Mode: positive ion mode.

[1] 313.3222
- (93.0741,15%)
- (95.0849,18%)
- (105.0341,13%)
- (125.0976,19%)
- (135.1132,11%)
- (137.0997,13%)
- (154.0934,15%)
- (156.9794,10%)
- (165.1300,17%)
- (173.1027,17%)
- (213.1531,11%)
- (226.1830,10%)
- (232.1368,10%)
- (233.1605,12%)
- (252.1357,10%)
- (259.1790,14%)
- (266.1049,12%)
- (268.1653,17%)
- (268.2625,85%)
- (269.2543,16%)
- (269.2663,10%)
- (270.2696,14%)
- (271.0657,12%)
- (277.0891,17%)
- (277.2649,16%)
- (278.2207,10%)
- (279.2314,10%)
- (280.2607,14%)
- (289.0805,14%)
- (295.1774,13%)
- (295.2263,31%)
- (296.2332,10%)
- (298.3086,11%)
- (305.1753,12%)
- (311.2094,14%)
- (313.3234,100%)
Tentative composition C19H41N2O+. This scan alone may not settle the call. Some main peaks are unassigned, so the spectrum may be mixed. It comes off at 318 s.

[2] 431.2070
- (106.0530,8%)
- (107.0850,6%) <C8H11+>
- (111.0432,6%) <C6H7O2+>
- (112.0543,6%)
- (129.0601,8%)
- (133.0656,100%) <C9H9O+>
- (133.0866,7%)
- (134.0682,8%)
- (135.0846,7%)
- (143.1102,9%)
- (145.0680,8%)
- (147.0632,7%)
- (151.1069,8%)
- (152.0656,7%)
- (177.1453,7%)
- (182.0586,8%)
- (183.0973,8%)
- (193.1177,8%)
- (226.1230,11%)
- (230.2534,8%)
- (245.1364,8%) <C12H21O5+ loss of C12H10O2>
- (247.1579,7%)
- (249.1406,7%)
- (253.1533,8%)
- (259.1566,9%) <C13H23O5+ loss of C11H8O2>
- (272.2901,7%)
- (279.1208,7%) <C15H19O5+ loss of C9H12O2>
- (297.1319,60%) <C15H21O6+ loss of C9H10O>
- (298.1151,15%)
- (298.1400,20%)
- (341.2062,9%)
- (371.2426,7%)
- (398.1350,8%)
- (399.1290,9%)
- (415.1817,7%)
- (429.2821,14%)
Ion C24H31O7+, likely [M+H]+ of C24H30O7; structure open. This scan alone may not settle the call. Confidence 0.90. It comes off at 298 s.

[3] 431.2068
- (87.0722,2%)
- (99.0440,2%)
- (100.0474,2%)
- (103.0556,3%)
- (105.0750,4%)
- (106.0756,2%)
- (107.0821,3%)
- (111.0452,12%) <C6H7O2+>
- (112.0522,2%)
- (121.0788,3%)
- (129.0538,11%) <C6H9O3+>
- (133.0287,3%)
- (133.0655,100%) <C9H9O+>
- (133.1009,5%) <C10H13+>
- (134.0690,13%)
- (135.0785,3%)
- (147.0653,5%) <C6H11O4+>
- (151.0755,10%) <C9H11O2+>
- (165.0909,2%)
- (203.1466,2%)
- (231.9124,3%)
- (257.1504,2%)
- (261.1178,3%)
- (265.1539,2%)
- (279.1210,10%) <C15H19O5+ loss of C9H12O2>
- (279.1545,3%)
- (280.1217,3%)
- (297.1336,96%) <C15H21O6+ loss of C9H10O>
- (298.1347,17%)
- (333.2013,2%)
- (367.2780,2%)
- (381.2939,2%)
- (387.2198,3%)
- (413.1391,2%)
- (423.7264,3%)
- (429.2208,3%)
Tentative composition C24H31O7+. Confidence 0.67. It comes off at 296 s.

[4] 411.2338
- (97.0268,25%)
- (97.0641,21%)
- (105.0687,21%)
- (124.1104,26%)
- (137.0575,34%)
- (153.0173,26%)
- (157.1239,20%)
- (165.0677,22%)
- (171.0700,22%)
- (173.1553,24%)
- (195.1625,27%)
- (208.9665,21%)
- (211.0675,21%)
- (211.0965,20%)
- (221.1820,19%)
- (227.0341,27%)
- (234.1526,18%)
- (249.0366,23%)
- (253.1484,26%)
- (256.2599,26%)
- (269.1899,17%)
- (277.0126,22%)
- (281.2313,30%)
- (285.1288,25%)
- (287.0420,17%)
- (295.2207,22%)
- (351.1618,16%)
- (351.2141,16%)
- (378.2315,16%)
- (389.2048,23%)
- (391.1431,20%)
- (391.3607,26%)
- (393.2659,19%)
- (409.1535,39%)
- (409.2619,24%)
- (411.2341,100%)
Tentative composition C20H36NaO7+. This ion alone may not settle the call. Some main peaks are unassigned, so the spectrum may be mixed. It comes off at 329 s.

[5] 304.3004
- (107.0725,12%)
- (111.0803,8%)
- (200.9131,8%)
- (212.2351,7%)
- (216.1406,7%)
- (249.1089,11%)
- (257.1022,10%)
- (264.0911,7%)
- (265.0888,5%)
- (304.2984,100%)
Composition C21H38N+; not identified further. This scan alone may not settle the call. It comes off at 341 s.

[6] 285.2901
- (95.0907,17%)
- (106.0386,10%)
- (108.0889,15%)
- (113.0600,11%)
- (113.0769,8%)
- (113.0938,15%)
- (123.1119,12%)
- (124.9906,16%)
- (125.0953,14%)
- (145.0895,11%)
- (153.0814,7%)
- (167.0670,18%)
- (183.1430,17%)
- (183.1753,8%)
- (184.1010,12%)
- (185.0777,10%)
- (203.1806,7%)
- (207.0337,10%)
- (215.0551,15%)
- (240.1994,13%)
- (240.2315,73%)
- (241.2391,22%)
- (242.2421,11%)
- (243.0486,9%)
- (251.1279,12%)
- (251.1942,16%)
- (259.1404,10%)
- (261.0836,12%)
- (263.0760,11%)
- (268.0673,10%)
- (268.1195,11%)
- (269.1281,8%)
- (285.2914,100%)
Composition C17H37N2O+; not identified further. This scan alone may not settle the call. Some main peaks are unassigned, so the spectrum may be mixed. It comes off at 283 s.

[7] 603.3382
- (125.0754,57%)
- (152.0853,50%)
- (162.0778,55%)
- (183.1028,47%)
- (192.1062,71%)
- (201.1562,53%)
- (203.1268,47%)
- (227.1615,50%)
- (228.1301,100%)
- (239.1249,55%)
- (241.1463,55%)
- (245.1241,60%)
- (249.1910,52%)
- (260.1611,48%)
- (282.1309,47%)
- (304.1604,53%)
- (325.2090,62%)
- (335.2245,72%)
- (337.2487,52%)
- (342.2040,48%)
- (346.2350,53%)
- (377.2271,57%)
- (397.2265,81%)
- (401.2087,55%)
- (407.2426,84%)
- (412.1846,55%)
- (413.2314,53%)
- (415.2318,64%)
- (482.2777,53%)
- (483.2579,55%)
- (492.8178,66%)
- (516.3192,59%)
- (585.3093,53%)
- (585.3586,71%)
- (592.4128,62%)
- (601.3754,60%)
Composition C30H51O12+; not identified further. This scan alone may not settle the call. Some main peaks are unassigned, so the spectrum may be mixed. It comes off at 316 s.

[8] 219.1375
- (115.0551,21%) <C9H7+ loss of C5H12O2>
- (137.0602,21%) <C8H9O2+ loss of C6H10>
- (145.1018,26%) <C11H13+ loss of C3H6O2>
- (163.0742,29%) <C10H11O2+ loss of C4H8>
- (177.0872,15%)
- (189.0930,23%) <C12H13O2+ loss of C2H6>
- (194.0295,19%)
- (219.1388,100%) <C14H19O2+ precursor>
Tentative composition C14H19O2+. Confidence 0.65. It comes off at 282 s.
Ranked candidates for C14H18O2 [M+H]+: 4-(3,3-dimethylpenta-1,4-dienyl)-2-methoxyphenol, C=CC(C)(C)C=Cc1ccc(O)c(OC)c1 (11%); none of these (89%)

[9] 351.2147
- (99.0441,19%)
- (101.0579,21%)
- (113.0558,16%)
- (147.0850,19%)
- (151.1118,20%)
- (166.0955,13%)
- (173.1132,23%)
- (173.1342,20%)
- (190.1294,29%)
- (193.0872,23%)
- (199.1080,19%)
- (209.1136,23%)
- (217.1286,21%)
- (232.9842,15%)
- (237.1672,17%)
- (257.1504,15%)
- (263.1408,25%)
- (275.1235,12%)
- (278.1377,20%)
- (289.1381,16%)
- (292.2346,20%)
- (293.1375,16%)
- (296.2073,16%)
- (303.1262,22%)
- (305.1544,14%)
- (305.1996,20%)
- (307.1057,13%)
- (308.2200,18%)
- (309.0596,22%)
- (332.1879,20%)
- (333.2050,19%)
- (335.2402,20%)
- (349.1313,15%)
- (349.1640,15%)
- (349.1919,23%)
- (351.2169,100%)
Tentative composition C20H31O5+. This scan alone may not settle the call. Some main peaks are unassigned, so the spectrum may be mixed. It comes off at 270 s.

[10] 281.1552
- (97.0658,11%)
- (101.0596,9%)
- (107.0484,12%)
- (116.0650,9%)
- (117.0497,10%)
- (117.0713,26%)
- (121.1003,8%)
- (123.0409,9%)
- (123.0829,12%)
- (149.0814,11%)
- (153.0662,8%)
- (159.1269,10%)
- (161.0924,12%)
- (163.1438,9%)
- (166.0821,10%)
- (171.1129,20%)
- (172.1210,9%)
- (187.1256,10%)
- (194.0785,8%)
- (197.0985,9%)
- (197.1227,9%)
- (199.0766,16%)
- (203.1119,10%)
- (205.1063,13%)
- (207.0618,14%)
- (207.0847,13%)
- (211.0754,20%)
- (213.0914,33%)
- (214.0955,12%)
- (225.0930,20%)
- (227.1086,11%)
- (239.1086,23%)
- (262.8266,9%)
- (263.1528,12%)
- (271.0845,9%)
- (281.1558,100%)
Tentative composition C19H21O2+. It comes off at 272 s.

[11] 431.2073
- (97.1014,14%) <C7H13+>
- (101.0438,13%)
- (105.0708,13%) <C8H9+>
- (108.0930,9%)
- (109.1015,12%) <C8H13+>
- (125.0997,9%)
- (129.0574,11%)
- (133.0662,100%) <C9H9O+>
- (134.0721,10%)
- (141.1277,11%) <C9H17O+>
- (147.0028,9%)
- (158.8411,9%)
- (167.1055,9%) <C10H15O2+>
- (195.1432,9%)
- (200.1460,10%)
- (217.1421,23%) <C11H21O4+>
- (226.0540,9%)
- (227.1242,10%)
- (245.1518,9%) <C16H21O2+ loss of C8H10O5>
- (261.1125,9%) <C15H17O4+ loss of C9H14O3>
- (274.1794,9%)
- (279.1150,12%)
- (287.0758,8%)
- (289.1852,9%)
- (297.1276,33%) <C22H17O+ loss of C2H14O6>
- (298.1365,22%)
- (325.1331,12%)
- (327.1976,10%) <C21H27O3+ loss of C3H4O4>
- (331.1866,11%)
- (352.2001,9%)
- (367.1442,11%)
- (387.1685,11%)
- (389.1774,9%)
- (412.2366,10%)
- (423.7342,12%)
- (429.3360,9%)
Composition C24H31O7+; not identified further. This scan alone may not settle the call. Confidence 0.92. It comes off at 306 s.

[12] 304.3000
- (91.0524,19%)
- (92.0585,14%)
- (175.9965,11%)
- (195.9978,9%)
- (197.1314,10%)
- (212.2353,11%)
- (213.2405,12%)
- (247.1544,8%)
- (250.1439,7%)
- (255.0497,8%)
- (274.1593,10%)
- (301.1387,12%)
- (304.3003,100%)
Tentative composition C21H38N+. It comes off at 342 s.

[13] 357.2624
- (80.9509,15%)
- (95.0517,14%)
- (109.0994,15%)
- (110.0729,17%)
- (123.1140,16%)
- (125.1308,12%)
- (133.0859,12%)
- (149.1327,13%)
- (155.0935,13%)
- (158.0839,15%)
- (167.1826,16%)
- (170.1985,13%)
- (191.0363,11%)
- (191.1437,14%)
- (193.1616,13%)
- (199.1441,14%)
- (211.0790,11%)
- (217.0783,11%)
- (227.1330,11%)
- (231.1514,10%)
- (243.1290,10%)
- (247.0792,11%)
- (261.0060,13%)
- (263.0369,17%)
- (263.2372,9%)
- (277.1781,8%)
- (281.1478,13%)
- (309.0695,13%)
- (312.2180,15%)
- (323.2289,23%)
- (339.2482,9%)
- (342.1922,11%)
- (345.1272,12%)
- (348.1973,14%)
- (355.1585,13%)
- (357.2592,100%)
Tentative composition C18H38NaO5+. This ion alone may not settle the call. Some main peaks are unassigned, so the spectrum may be mixed. It comes off at 343 s.

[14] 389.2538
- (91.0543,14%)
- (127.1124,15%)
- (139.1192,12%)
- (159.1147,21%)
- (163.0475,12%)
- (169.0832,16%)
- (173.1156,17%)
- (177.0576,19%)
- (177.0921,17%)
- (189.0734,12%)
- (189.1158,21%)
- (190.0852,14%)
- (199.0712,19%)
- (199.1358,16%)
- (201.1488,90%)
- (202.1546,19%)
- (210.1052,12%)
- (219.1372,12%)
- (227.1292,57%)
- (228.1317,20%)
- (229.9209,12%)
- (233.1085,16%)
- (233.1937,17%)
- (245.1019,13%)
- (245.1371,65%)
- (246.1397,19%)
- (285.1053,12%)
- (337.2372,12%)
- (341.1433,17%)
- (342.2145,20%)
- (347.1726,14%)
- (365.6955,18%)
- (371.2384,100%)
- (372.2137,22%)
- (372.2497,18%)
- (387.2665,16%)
Composition C20H37O7+; not identified further. This scan alone may not settle the call. It comes off at 328 s.

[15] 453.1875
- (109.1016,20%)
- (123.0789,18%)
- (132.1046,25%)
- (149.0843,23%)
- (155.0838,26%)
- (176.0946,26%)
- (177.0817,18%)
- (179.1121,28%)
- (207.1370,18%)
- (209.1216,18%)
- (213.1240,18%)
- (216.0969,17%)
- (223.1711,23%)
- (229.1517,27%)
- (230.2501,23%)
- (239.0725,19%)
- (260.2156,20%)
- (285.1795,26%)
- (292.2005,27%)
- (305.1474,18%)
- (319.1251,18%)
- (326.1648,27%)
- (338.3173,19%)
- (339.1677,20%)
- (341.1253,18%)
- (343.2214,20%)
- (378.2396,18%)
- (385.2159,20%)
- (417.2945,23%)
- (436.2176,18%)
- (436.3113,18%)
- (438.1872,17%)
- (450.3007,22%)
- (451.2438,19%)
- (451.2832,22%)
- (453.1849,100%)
Composition C24H30NaO7+; not identified further. This ion alone may not settle the call. Some main peaks are unassigned, so the spectrum may be mixed. It comes off at 298 s.

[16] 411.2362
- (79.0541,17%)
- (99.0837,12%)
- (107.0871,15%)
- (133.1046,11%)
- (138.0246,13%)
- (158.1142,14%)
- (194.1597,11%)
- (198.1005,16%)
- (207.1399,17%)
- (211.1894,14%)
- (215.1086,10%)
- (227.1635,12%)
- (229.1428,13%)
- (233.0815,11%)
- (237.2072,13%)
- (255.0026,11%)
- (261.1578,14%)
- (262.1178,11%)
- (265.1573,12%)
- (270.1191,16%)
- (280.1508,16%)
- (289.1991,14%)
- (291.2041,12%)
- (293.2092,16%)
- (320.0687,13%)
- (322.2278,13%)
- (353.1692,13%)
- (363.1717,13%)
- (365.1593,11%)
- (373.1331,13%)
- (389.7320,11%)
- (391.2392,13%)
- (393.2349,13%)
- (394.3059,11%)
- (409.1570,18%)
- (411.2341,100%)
Composition C20H36NaO7+; not identified further. This ion alone may not settle the call. It comes off at 331 s.

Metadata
Source: Homo sapiens
Mass spectrometer: maXis
Preparation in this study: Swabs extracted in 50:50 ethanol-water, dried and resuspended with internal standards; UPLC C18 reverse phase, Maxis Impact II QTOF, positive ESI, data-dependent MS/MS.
Method: reverse phase C18, positive ESI, Maxis Impact II
Clinical group: healthy
Material: skin swab, lower back
Time: Week 10
Study: Lululemon clothes study
